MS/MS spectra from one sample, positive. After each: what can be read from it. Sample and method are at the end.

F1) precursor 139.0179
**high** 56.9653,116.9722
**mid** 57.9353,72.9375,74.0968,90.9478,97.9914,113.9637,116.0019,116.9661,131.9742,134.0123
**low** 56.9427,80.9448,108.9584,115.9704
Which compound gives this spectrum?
Reads as inorganic or metal-containing ion. Retention time: 3.9 min.

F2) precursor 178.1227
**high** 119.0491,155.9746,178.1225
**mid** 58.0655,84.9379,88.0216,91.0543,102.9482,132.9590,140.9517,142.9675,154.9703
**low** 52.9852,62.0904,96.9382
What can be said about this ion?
Composition C11H16NO+; not identified further. Retention time: 3.9 min.

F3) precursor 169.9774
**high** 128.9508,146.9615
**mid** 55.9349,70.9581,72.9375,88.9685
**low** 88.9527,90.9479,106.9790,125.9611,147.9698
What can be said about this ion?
Reads as inorganic or metal-containing ion. Retention time: 3.9 min.

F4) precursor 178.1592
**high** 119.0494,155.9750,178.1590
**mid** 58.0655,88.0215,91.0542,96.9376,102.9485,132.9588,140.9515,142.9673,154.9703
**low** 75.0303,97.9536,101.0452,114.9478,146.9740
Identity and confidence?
Ion formula probably C12H20N+. This spectrum alone may not be enough to confirm it. Retention time: 3.9 min.

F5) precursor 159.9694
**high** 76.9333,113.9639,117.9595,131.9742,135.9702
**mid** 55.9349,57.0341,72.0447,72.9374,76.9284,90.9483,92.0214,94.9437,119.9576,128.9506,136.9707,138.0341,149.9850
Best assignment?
Reads as inorganic or metal-containing ion. Retention time: 4.1 min.

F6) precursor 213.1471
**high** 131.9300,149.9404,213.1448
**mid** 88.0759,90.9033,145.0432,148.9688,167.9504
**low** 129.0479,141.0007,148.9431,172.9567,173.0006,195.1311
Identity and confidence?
Reads as inorganic or metal-containing ion. Retention time: 4.1 min.

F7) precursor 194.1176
**high** 135.0441 [C8H7O2+],194.1177 [C11H16NO2+ precursor]
**mid** 58.0656 [C3H8N+],71.9522,111.9684,129.9790,130.9890
**low** 70.9422,71.9406,107.0492 [C7H7O+],112.9667,112.9786,130.9776,136.0476,148.9773
What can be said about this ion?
[M]+ of C11H16NO2; best candidate, uncertain: (4-carboxyphenyl)methyl-trimethylazanium, C[N+](C)(C)Cc1ccc(C(=O)O)cc1. Retention time: 4.1 min.
Structure candidates for C11H16NO2 [M]+, most likely first: (4-carboxyphenyl)methyl-trimethylazanium, C[N+](C)(C)Cc1ccc(C(=O)O)cc1: 53% | not listed: 47%

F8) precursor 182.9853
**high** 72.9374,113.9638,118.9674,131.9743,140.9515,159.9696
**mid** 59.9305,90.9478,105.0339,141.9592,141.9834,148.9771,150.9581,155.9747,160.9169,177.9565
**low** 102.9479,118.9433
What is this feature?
Reads as inorganic or metal-containing ion. Retention time: 4.1 min.

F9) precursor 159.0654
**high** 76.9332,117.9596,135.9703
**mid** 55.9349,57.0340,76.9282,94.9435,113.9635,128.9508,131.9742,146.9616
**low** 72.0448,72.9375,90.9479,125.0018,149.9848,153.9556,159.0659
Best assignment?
Reads as inorganic or metal-containing ion. Retention time: 4.1 min.

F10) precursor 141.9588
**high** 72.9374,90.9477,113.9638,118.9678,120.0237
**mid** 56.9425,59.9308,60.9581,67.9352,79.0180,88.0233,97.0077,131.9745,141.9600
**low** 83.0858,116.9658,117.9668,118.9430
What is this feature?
Reads as inorganic or metal-containing ion. Retention time: 4.1 min.

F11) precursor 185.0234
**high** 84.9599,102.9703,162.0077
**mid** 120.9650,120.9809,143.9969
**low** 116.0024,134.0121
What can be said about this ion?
Probably not a sample metabolite as such: calcium adduct ion, CaC5H9N2O3+. Retention time: 4.1 min.

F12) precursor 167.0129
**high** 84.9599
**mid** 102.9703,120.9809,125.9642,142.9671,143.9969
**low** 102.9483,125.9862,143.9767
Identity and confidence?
Reads as inorganic or metal-containing ion. Retention time: 4.1 min.

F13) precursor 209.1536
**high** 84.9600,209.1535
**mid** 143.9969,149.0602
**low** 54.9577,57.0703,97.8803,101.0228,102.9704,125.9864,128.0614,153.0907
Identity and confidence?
Ion formula probably C13H21O2+. This ion alone may not settle the call. Retention time: 4.2 min.

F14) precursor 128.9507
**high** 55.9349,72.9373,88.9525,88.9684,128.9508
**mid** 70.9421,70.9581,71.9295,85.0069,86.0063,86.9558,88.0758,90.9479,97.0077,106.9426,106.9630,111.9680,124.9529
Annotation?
Reads as inorganic or metal-containing ion. Retention time: 4.2 min.

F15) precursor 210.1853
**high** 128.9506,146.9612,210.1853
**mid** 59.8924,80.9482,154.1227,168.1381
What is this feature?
Neutral losses: C3H6 to 168.1381, C4H8 to 154.1227. Retention time: 4.3 min.

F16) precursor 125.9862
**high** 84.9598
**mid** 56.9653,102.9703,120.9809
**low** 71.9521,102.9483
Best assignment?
Probably not a sample metabolite as such: calcium adduct ion, CaC3H4NO2+. Retention time: 4.3 min.

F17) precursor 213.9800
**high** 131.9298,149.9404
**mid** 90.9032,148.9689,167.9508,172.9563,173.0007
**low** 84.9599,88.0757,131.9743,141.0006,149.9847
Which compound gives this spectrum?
Reads as inorganic or metal-containing ion. Retention time: 4.3 min.

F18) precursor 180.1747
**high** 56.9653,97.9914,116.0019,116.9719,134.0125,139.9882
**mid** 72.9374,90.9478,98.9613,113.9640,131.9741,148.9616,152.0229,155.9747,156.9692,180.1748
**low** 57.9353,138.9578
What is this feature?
Composition C12H22N+; not identified further. This scan alone may not settle the call. Much of the strong signal is not assigned to this ion. Retention time: 4.3 min.

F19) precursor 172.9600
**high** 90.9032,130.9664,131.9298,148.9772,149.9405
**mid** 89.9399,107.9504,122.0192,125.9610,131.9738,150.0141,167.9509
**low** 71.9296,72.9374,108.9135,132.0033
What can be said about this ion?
Reads as inorganic or metal-containing ion. Retention time: 4.3 min.

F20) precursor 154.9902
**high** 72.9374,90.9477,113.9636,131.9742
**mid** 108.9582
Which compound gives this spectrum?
Reads as inorganic or metal-containing ion. Retention time: 4.3 min.

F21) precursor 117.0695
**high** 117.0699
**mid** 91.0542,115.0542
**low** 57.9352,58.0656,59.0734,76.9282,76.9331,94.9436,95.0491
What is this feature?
Composition C9H9+; not identified further. Retention time: 4.4 min.

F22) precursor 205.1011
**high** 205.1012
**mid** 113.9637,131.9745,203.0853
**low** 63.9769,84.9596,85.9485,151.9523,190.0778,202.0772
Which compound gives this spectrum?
Ion formula probably C16H13+. Retention time: 4.4 min.

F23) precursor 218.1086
**high** 218.1092 [C12H13FN3+ precursor]
**mid** 203.0857 [C11H10FN3+•]
**low** 102.0721 [C5H9FN+],135.9261,153.9383,204.0898
Annotation?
Ion C12H13FN3+, likely [M+H]+ of C12H12FN3; structure open. Retention time: 4.4 min.

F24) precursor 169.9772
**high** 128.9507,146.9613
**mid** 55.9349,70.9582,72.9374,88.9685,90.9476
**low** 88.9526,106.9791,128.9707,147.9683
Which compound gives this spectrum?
Reads as inorganic or metal-containing ion. Retention time: 4.4 min.

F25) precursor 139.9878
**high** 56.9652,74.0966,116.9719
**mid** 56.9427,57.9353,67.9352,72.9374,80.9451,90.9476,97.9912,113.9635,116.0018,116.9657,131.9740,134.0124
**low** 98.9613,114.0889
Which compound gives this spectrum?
Reads as inorganic or metal-containing ion. Retention time: 4.5 min.

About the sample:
Mass spectrometer: Q Exactive
Study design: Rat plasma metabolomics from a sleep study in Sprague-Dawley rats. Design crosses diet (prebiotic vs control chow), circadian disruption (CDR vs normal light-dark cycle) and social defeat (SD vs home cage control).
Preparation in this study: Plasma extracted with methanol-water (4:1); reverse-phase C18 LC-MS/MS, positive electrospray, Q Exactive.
Run type: standard
Material: six sulfonamide standard mix
Method: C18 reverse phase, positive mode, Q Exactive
Study: ONR Primary - Rat - plasma
